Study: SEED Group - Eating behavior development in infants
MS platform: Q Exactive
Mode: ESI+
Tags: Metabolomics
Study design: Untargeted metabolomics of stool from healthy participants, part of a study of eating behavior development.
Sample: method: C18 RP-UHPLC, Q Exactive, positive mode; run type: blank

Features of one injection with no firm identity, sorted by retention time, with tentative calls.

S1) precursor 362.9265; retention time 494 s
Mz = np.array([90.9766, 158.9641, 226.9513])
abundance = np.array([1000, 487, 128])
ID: Likely salt cluster ion: C5H5O10Na6+. Estimated probability 0.94.

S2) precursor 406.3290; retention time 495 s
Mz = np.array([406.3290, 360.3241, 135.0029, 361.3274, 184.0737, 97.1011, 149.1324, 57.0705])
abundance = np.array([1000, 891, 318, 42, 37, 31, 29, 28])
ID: Tentative composition C23H45NNaO3+. This scan alone may not settle the call. Estimated probability 0.72.
Candidates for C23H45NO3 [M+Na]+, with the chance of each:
  11-(dodecanoylamino)undecanoic acid, CCCCCCCCCCCC(=O)NCCCCCCCCCCC(=O)O 12%
  none of these 88%
Peak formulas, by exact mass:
  360.3241 C22H43NNaO+ loss of CH2O2
  406.3290 C23H45NNaO3+ (precursor)

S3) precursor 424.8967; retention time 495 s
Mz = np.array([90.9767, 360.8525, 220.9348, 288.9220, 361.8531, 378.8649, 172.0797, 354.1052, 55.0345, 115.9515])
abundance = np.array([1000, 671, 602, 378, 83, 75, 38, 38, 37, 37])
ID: Reads as inorganic or metal-containing ion. Estimated probability 0.80.

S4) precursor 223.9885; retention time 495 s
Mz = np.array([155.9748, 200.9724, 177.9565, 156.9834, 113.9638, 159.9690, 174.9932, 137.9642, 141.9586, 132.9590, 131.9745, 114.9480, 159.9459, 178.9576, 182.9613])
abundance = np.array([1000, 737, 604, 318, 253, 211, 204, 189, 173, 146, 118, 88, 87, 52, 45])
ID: Reads as inorganic or metal-containing ion. Estimated probability 0.80.

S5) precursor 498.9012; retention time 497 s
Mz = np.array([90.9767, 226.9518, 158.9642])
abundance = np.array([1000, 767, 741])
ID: Likely salt cluster ion: C7H3O10F6Na6+. Estimated probability 0.96.

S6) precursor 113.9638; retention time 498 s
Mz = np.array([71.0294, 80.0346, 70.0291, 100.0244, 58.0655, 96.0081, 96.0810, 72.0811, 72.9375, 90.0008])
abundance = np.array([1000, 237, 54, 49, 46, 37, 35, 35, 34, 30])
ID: Likely iron adduct ion: FeC2H4NO+. This scan alone may not settle the call. Estimated probability 0.95.

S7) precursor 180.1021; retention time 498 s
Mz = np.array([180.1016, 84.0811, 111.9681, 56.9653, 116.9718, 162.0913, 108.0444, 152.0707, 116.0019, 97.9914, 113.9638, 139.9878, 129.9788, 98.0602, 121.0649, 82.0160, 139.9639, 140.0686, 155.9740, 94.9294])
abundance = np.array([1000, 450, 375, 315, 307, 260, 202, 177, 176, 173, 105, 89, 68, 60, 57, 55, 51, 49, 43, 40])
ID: Ion C10H14NO2+, likely [M+H]+ of C10H13NO2; structure open.

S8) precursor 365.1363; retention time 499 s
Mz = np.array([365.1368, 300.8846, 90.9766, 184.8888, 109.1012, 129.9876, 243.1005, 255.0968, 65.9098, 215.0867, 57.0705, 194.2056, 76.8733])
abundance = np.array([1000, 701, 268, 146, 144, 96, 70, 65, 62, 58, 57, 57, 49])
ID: Tentative composition C20H22NaO5+. Another ion of the same compound would help confirm this.

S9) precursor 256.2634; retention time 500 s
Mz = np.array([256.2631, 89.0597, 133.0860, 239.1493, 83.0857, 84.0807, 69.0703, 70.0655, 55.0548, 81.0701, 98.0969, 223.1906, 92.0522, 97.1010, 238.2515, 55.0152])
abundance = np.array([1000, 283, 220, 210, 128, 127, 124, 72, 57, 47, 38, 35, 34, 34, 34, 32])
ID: Tentative composition C16H34NO+.

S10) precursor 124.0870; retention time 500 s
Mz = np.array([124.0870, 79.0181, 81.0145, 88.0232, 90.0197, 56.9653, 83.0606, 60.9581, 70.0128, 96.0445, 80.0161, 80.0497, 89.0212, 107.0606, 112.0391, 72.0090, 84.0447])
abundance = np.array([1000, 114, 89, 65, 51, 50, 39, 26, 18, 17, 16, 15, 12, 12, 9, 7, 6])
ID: Tentative composition C6H10N3+.

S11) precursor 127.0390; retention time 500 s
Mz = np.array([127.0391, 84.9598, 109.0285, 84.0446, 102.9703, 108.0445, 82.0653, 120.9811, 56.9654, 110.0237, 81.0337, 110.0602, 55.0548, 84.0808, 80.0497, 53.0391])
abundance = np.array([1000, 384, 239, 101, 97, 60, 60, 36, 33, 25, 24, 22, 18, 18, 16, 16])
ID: Ion formula C6H7O3+; adduct and structure open.

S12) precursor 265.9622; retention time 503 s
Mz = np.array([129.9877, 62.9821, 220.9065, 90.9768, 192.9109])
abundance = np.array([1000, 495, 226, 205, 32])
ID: Reads as inorganic or metal-containing ion. Estimated probability 0.80.

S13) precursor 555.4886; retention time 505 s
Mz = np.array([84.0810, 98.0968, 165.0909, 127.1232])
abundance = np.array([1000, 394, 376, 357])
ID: Tentative composition C36H63N2O2+. Estimated probability 0.77.
Peak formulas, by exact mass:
  84.0810 C5H10N+
  98.0968 C6H12N+
  127.1232 C7H15N2+
  165.0909 C10H13O2+

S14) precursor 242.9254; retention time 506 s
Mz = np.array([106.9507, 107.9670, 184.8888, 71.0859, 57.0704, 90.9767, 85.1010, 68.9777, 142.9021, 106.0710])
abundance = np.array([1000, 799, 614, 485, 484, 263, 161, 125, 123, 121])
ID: Reads as inorganic or metal-containing ion. Estimated probability 0.80.

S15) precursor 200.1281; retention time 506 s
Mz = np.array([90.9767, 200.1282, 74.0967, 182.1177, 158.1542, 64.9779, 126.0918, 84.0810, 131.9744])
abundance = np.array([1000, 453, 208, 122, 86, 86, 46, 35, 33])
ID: Tentative composition C10H18NO3+. Much of the strong signal is not assigned to this ion.

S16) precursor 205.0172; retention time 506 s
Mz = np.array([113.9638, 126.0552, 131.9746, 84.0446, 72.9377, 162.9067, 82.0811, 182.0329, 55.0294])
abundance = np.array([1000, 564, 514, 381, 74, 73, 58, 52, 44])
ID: Reads as inorganic or metal-containing ion. This scan alone may not settle the call. Estimated probability 0.78.
